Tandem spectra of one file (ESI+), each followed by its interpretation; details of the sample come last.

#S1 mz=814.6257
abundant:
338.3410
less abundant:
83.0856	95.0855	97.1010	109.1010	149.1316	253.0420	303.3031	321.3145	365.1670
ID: Small ions: 109.1010 C8H13+, 97.1010 C7H13+, 95.0855 C7H11+, 83.0856 C6H11+. Retention 743 s.

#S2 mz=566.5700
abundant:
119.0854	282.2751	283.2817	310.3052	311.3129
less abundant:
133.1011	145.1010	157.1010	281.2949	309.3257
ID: Composition C36H73N2O2+; not identified further. What was isolated is the M+1 isotope of that ion. Retention 722 s.

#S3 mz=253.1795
abundant:
81.0698 [C6H9+]	95.0853 [C7H11+]	107.0857 [C8H11+]	119.0853 [C9H11+]	121.1010	133.1009	207.1376 [C13H19O2+ (loss of C2H6O)]	217.1583 [C15H21O+ (loss of 2 H2O)]	235.1321	235.1684 [C15H23O2+ (loss of H2O)]
ID: Likely formula C15H24O3 ([M+H]+, ion C15H25O3+). Retention 544 s.
Possible structures for C15H24O3 [M+H]+ (probability): 7-methylidene-10-oxo-4-propan-2-ylundec-5-enoic acid, C=C(C=CC(CCC(=O)O)C(C)C)CCC(C)=O: 0.06; tricinonoic acid, C=C(C=CC(CCC(C)=O)C(C)C)CCC(=O)O: 0.05; none of these: 0.89

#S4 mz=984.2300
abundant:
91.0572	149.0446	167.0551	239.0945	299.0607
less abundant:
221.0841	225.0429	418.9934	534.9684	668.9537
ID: Reads as siloxane background ion. Retention 765 s.

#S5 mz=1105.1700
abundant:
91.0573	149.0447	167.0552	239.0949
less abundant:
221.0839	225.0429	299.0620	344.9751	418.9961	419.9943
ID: Reads as siloxane background ion. Retention 688 s.

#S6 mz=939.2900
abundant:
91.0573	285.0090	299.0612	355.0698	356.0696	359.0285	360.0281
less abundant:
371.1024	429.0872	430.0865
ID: Reads as siloxane background ion. Retention 670 s.

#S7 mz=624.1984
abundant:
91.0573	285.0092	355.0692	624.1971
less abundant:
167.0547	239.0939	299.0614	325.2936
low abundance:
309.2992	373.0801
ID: Reads as siloxane background ion. Retention 719 s.

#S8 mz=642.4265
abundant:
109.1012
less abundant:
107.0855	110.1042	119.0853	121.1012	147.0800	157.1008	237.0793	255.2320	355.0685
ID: Small ions: 157.1008 C12H13+, 119.0853 C9H11+, 109.1012 C8H13+, 107.0855 C8H11+. Retention 685 s.

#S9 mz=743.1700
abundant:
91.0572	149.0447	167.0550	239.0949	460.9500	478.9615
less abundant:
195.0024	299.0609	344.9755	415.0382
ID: Reads as siloxane background ion. Retention 730 s.

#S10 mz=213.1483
abundant:
83.0855 [C6H11+]	135.1165 [C10H15+ (loss of C2H6O3)]	141.0906 [C8H13O2+ (loss of C4H8O)]	195.1376 [C12H19O2+ (loss of H2O)]	213.1460 [C12H21O3+ precursor]
less abundant:
88.0756	99.0802 [C6H11O+]	107.0855 [C8H11+]	111.0803 [C7H11O+]	113.0594 [C6H9O2+]
ID: Likely formula C12H20O3 ([M+H]+, ion C12H21O3+). Retention 513 s.

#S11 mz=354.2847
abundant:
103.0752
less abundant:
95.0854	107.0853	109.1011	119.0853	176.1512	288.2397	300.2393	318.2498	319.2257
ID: Small ions: 119.0853 C9H11+, 109.1011 C8H13+, 107.0853 C8H11+, 103.0752 C5H11O2+, 95.0854 C7H11+. Retention 591 s.

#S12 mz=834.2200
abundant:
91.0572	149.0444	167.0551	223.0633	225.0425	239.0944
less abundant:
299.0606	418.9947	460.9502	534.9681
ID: Reads as siloxane background ion. Retention 728 s.

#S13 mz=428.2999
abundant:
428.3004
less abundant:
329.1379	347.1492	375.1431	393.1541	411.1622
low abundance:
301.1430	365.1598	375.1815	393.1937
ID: Best ion formula, uncertain: C23H42NO6+. The call may need more than this one scan. Retention 314 s.

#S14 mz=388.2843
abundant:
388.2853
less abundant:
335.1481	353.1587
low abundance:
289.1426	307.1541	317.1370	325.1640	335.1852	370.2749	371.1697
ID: Best ion formula, uncertain: C24H38NO3+. The call may need more than this one scan. Retention 363 s.

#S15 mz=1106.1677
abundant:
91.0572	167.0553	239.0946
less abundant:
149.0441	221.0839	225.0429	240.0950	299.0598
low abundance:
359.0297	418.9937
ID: Reads as siloxane background ion. Retention 754 s.

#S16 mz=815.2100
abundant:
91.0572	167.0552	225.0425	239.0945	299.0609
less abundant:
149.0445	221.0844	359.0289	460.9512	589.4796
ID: Reads as siloxane background ion. Retention 774 s.

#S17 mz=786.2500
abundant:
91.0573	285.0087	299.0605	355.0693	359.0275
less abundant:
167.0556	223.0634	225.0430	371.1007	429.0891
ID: Reads as siloxane background ion. Retention 778 s.

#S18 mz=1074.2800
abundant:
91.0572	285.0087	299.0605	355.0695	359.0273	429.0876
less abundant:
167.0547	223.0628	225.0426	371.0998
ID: Reads as siloxane background ion. Retention 705 s.
